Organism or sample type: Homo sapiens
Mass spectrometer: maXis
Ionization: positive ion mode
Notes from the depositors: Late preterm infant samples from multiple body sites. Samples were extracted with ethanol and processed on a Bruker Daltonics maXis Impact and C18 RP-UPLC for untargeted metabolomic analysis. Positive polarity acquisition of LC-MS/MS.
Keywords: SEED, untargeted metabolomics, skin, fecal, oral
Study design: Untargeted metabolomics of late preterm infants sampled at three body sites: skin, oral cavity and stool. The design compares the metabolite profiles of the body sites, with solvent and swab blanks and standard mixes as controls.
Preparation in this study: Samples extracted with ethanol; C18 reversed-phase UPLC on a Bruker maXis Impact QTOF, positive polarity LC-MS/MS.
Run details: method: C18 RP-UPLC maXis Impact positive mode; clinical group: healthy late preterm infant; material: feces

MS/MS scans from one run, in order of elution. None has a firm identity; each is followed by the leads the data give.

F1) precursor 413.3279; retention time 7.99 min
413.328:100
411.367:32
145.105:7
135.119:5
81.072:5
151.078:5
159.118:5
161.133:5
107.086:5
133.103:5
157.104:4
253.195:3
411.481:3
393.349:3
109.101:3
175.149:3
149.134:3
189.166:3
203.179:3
Low-mass fragments fit 149.134 C11H17+, 107.086 C8H11+.

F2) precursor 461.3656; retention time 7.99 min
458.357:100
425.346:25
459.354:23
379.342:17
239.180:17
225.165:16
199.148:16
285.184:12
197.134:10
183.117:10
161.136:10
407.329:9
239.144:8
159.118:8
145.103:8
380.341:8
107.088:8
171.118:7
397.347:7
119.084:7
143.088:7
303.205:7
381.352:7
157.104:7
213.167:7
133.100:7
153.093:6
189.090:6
Best ion formula, uncertain: C29H49O4+. This scan alone may not settle the call.

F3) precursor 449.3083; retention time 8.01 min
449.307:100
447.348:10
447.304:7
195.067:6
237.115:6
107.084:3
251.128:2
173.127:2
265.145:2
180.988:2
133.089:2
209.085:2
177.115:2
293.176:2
Best ion formula, uncertain: C28H42NaO3+. Another ion of the same compound would help confirm this.

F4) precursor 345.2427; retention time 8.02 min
105.034:100 [C7H5O+]
163.077:65
164.081:16
343.201:7
106.038:6
345.244:5 [C22H33O3+ precursor]
81.071:3
207.054:3
Best ion formula, uncertain: C22H33O3+. Estimated probability 0.75.

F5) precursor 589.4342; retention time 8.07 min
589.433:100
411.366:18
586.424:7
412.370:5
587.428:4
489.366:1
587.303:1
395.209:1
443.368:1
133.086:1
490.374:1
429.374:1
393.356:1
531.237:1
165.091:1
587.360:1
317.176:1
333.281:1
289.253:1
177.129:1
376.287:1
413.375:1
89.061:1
Best ion formula, uncertain: C30H62NaO9+. Another ion of the same compound would help confirm this.

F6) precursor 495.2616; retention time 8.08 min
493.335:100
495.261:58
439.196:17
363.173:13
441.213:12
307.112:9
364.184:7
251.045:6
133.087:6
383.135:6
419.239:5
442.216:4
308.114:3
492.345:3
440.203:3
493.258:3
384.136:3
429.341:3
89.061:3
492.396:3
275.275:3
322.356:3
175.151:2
Best ion formula, uncertain: C30H40O4P+. This scan alone may not settle the call.

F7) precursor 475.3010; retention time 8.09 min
307.112:100 [C16H20O4P+]
363.175:91 [C20H28O4P+]
251.048:88
364.178:24
308.114:21
252.052:14
419.240:11
473.337:6
113.026:4
147.116:4 [C11H15+]
475.306:4
269.057:3
309.117:3
365.180:3
472.353:3
185.007:2
420.241:2
Ion C28H44O4P+, likely [M+H]+ of C28H43O4P; structure open. Likely class: Organic phosphoric acids and derivatives. Estimated probability 0.89.
Possible structures for C28H43O4P [M+H]+ (probability): bis(2,4-ditert-butylphenyl) hydrogen phosphate, CC(C)(C)c1ccc(OP(=O)(O)Oc2ccc(C(C)(C)C)cc2C(C)(C)C)c(C(C)(C)C)c1 (30%) | bis(2,6-ditert-butylphenyl) hydrogen phosphate, CC(C)(C)c1cccc(C(C)(C)C)c1OP(=O)(O)Oc1c(C(C)(C)C)cccc1C(C)(C)C (7%) | CC(C)(C)CC(C)(C)c1ccc(OP(=O)(O)Oc2ccc(C(C)(C)CC(C)(C)C)cc2)cc1 (4%) | bis(3,5-ditert-butylphenyl) hydrogen phosphate, CC(C)(C)c1cc(OP(=O)(O)Oc2cc(C(C)(C)C)cc(C(C)(C)C)c2)cc(C(C)(C)C)c1 (3%) | other (56%)

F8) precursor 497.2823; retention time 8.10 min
497.279:100 [C24H41N4O5S+ precursor]
441.213:37 [C20H33N4O5S+ (C4H8 lost)]
495.260:30
365.197:14
133.087:12
385.149:11 [C16H25N4O5S+]
89.062:10
439.200:8 [C20H31N4O5S+ (C4H10 lost)]
494.337:8
442.217:7
495.356:7
366.197:6
85.103:6 [C6H13+]
177.114:5
386.153:5
283.175:5
393.198:4 [C19H29N4O3S+]
159.118:3 [C12H15+]
111.118:3 [C8H15+]
322.352:3
259.180:3 [C16H23N2O+]
107.085:3 [C8H11+]
95.050:2 [C6H7O+]
151.090:2 [C5H15N2OS+]
329.087:2 [C12H17N4O5S+]
109.102:2 [C8H13+]
443.219:2
Ion C24H41N4O5S+, likely [M+H]+ of C24H40N4O5S; structure open. This scan alone may not settle the call. Estimated probability 0.73.
Possible structures for C24H40N4O5S [M+H]+ (probability): Cc1c(C)c(S(=O)(=O)NC(N)=NCCCC(N)C(=O)OC(C)(C)C)c(C)c2c1OC(C)(C)CC2 (35%) | Cc1c(C)c(S(=O)(=O)NC(N)=NCCCCNC(=O)OC(C)(C)C)c(C)c2c1OC(C)(C)CC2 (4%) | other (61%)

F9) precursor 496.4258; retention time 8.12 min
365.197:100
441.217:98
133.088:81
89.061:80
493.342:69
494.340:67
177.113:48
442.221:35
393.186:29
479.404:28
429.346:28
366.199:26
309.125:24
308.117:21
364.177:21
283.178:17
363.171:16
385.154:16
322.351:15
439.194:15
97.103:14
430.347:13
Best ion formula, uncertain: C26H58NO7+. This scan alone may not settle the call. Much of the strong signal is not assigned to this ion.

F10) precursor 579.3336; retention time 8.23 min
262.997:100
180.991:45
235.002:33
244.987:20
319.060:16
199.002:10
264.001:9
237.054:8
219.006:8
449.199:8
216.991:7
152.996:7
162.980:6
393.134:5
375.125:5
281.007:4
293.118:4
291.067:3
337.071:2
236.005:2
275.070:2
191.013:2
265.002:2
Best ion formula, uncertain: C28H52O10P+. This scan alone may not settle the call.

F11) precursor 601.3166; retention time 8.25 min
601.317:100 [C28H51NaO10P+ precursor]
315.099:37
527.243:17 [C24H41NaO9P+ (C4H10O lost)]
545.252:17 [C24H43NaO10P+ (C4H8 lost)]
259.035:16
179.069:13
499.247:11
471.179:9 [C20H33NaO9P+]
546.256:5
316.103:5
528.245:5
443.185:4
501.264:4
177.030:3
500.248:3
472.181:2
427.189:2
197.079:2
260.041:2
241.025:2
502.266:1
445.201:1
397.106:1
159.020:1
489.188:1
180.072:1
371.129:1
213.030:1
Ion C28H51NaO10P+, likely [M+Na]+ of C28H51O10P; structure open. This scan alone may not settle the call. Estimated probability 0.77.

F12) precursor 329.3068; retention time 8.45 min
135.117:100 [C10H15+]
121.102:80 [C9H13+]
247.243:62 [C18H31+ (C2H10O3 lost)]
149.133:61 [C11H17+]
97.102:52 [C7H13+]
107.086:50 [C8H11+]
95.086:44 [C7H11+]
93.071:44 [C7H9+]
83.087:40 [C6H11+]
265.254:38 [C18H33O+ (C2H8O2 lost)]
163.149:35 [C12H19+]
109.101:31 [C8H13+]
97.065:29 [C6H9O+]
149.061:28
81.071:26 [C6H9+]
111.081:23 [C7H11O+]
111.117:23 [C8H15+]
125.096:21 [C8H13O+]
79.055:20 [C6H7+]
177.165:20 [C13H21+]
139.113:19 [C9H15O+]
69.072:17 [C5H9+]
191.179:16
153.127:14 [C10H17O+]
123.117:12 [C9H15+]
150.137:9
136.121:9
181.160:9
Tentatively ethyl 9-hydroxyoctadecanoate, CCCCCCCCCC(O)CCCCCCCC(=O)OCC or a related isomer (C20H40O3, [M+H]+). Estimated probability 0.51.
Possible structures for C20H40O3 [M+H]+ (probability): ethyl 18-hydroxyoctadecanoate, CCOC(=O)CCCCCCCCCCCCCCCCCO (7%) | ethyl 12-hydroxyoctadecanoate, CCCCCCC(O)CCCCCCCCCCC(=O)OCC (5%) | ethyl 10-hydroxyoctadecanoate, CCCCCCCCC(O)CCCCCCCCC(=O)OCC (3%) | ethyl 9-hydroxyoctadecanoate, CCCCCCCCCC(O)CCCCCCCC(=O)OCC (3%) | other (82%)

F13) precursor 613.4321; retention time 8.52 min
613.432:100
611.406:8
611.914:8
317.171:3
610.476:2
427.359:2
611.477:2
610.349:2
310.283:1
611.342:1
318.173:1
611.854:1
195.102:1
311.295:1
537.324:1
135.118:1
The ion is C32H62NaO9+. Another ion of the same compound would help confirm this.

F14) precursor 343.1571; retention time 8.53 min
105.034:100 [C7H5O+]
163.076:84 [C10H11O2+]
324.328:15
106.038:7
164.078:6
95.051:4
325.325:3
Tentatively Di(propylene glycol) dibenzoate, CC(COCC(C)OC(=O)c1ccccc1)OC(=O)c1ccccc1 (C20H22O5, [M+H]+). Likely class: Benzene and substituted derivatives. Estimated probability 0.60.
Possible structures for C20H22O5 [M+H]+ (probability): Di(propylene glycol) dibenzoate, CC(COCC(C)OC(=O)c1ccccc1)OC(=O)c1ccccc1 (60%) | 2-(2-benzoyloxypropoxy)propyl benzoate, CC(COC(=O)c1ccccc1)OCC(C)OC(=O)c1ccccc1 (11%) | 3-(3-benzoyloxypropoxy)propyl benzoate, O=C(OCCCOCCCOC(=O)c1ccccc1)c1ccccc1 (10%) | 2-(1-benzoyloxypropan-2-yloxy)propyl benzoate, CC(COC(=O)c1ccccc1)OC(C)COC(=O)c1ccccc1 (9%) | other (10%)

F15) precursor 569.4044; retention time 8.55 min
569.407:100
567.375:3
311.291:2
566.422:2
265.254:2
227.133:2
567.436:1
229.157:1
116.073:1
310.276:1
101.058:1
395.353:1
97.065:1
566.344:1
The ion is C30H58NaO8+. Another ion of the same compound would help confirm this.

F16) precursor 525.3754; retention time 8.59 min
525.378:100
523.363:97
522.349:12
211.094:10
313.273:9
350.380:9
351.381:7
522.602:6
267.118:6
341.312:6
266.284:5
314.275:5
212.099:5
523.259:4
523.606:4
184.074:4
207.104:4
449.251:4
Ion C28H54NaO7+, likely [M+Na]+ of C28H54O7; structure open.

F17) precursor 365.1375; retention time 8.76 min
365.138:100 [C22H21O5+ precursor]
159.117:31 [C12H15+]
145.102:28 [C11H13+]
147.116:15 [C11H15+]
133.101:13 [C10H13+]
117.070:12 [C9H9+]
95.087:11 [C7H11+]
109.103:10 [C8H13+]
173.133:10
131.086:9 [C10H11+]
105.070:8 [C8H9+]
161.134:8
243.099:7 [C15H15O3+]
199.149:7
157.103:7 [C12H13+]
81.071:7 [C6H9+]
213.168:6
144.094:6
149.133:6
119.088:5
185.136:5
135.117:5 [C10H15+]
247.244:5
143.088:5
71.087:4 [C5H11+]
121.102:4 [C9H13+]
93.070:3 [C7H9+]
91.055:3 [C7H7+]
Best ion formula, uncertain: C22H21O5+. Estimated probability 0.64.

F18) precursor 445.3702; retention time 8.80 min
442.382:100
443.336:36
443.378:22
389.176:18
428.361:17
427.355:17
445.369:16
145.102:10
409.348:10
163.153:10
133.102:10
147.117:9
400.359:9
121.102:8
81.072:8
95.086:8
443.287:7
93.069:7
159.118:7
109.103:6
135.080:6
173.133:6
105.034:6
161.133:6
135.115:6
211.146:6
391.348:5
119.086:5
Best ion formula, uncertain: C29H49O3+. This scan alone may not settle the call. Much of the strong signal is not assigned to this ion.

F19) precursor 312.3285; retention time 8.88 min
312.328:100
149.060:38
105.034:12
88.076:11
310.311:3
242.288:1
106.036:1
The ion is C20H42NO+. This scan alone may not settle the call.
